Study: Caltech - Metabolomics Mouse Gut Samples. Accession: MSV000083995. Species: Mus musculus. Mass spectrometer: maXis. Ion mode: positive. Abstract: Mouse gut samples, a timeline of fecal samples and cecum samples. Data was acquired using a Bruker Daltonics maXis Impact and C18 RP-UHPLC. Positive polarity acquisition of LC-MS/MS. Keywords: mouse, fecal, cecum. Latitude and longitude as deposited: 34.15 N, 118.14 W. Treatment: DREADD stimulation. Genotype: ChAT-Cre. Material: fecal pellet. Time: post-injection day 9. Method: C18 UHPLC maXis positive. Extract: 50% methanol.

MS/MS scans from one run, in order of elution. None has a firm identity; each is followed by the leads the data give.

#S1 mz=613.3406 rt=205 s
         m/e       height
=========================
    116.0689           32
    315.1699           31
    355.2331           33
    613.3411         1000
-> Ion formula C26H54NaO14+; adduct and structure open. Another ion of the same compound would help confirm this.

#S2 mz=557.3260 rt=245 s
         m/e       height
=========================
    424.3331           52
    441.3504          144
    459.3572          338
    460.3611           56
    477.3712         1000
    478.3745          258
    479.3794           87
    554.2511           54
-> Best ion formula, uncertain: C28H49N2O7S+. Another ion of the same compound would help confirm this.

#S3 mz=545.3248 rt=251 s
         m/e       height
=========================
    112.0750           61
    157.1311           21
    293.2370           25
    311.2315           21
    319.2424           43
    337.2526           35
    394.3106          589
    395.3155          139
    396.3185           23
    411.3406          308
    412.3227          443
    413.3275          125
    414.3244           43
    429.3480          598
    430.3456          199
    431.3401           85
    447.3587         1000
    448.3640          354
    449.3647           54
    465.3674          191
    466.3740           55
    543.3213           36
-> Losses from the precursor: SO3 to 465.3674. Fragment formulas: 447.3587 C27H47N2O3+, 412.3227 C24H46NO2S+. Ion C27H49N2O7S+, likely [M+H]+ of C27H48N2O7S; structure open.

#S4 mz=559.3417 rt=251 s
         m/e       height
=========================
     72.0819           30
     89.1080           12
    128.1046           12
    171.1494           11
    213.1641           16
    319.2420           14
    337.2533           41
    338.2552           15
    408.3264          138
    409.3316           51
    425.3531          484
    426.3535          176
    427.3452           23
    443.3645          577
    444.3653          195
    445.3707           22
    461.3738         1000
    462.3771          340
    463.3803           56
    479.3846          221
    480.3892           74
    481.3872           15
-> Losses from the precursor: SO3 to 479.3846. Fragments: 479.3846 C28H51N2O4+, 461.3738 C28H49N2O3+, 337.2533 C16H37N2O3S+. Ion C28H51N2O7S+, likely [M+H]+ of C28H50N2O7S; structure open.

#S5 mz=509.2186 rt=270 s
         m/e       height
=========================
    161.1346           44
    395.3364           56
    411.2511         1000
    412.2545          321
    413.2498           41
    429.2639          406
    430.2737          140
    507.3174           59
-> Best ion formula, uncertain: C24H38NaO8S+. The call may need more than this one scan.
Chance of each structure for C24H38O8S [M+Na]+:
CC(CCC(=O)O)C1CCC2C3C(O)CC4CC(OS(=O)(=O)O)CCC4(C)C3CC(=O)C12C (in silico), p=0.07
CC(CCC(=O)O)C1CCC2C3C(OS(=O)(=O)O)CC4CC(=O)CCC4(C)C3CC(O)C12C, p=0.07
other, p=0.86

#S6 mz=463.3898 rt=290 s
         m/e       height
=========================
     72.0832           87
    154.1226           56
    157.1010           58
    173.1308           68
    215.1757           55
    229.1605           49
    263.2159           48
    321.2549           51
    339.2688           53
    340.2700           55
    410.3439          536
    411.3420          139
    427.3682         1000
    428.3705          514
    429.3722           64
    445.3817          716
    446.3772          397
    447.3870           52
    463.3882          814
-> Losses from the precursor: 2 H2O to 427.3682. Fragments with one fitting formula: 157.1010 C12H13+, 154.1226 C9H16NO+. No formula scored well. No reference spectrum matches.

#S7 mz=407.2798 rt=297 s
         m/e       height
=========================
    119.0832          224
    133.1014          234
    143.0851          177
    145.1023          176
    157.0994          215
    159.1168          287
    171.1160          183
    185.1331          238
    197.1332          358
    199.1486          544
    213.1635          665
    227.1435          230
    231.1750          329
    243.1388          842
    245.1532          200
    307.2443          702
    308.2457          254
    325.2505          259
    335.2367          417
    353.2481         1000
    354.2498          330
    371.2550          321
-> Losses from the precursor: 3 H2O to 353.2481. [M+H]+ of C24H38O5, probably 3-alpha-7-beta-12-keto, CC(CCC(=O)O)C1CCC2C3C(O)CC4CC(O)CCC4(C)C3CC(=O)C12C. Class: Steroids and steroid derivatives.
Chance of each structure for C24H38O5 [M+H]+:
3-alpha-7-beta-12-keto, CC(CCC(=O)O)C1CCC2C3C(O)CC4CC(O)CCC4(C)C3CC(=O)C12C, p=0.79
CC(CCC(=O)O)C1CC(=O)C2C3CCC4CC(O)CCC4(C)C3CC(O)C12C, p=0.03
other, p=0.18

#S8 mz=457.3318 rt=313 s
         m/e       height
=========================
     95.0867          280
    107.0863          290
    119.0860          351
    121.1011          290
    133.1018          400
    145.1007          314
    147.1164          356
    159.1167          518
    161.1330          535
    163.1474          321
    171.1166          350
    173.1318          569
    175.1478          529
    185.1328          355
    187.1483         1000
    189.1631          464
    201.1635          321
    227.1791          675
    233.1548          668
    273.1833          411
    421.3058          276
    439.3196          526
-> Ion C29H45O4+, likely [M+H]+ of C29H44O4; structure open.
Chance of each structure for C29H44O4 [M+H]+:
30-Norhederagenin, C=C1CCC2(C(=O)O)CCC3(C)C(=CCC4C5(C)CCC(O)C(C)(CO)C5CCC43C)C2C1, p=0.17
other, p=0.83

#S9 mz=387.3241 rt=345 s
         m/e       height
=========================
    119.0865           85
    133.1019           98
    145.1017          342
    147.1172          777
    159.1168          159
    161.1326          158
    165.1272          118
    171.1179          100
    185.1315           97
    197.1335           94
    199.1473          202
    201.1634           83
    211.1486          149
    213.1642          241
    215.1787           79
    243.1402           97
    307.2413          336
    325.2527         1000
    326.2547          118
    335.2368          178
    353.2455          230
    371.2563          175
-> Fragments with one fitting formula: 159.1168 C12H15+, 147.1172 C11H15+, 145.1017 C11H13+. No formula scored well. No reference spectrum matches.

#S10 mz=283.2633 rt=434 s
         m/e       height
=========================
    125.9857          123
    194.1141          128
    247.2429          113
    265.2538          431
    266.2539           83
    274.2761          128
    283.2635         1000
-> Losses from the precursor: H2O to 265.2538, 2 H2O to 247.2429. Ion formula C18H35O2+; adduct and structure open.
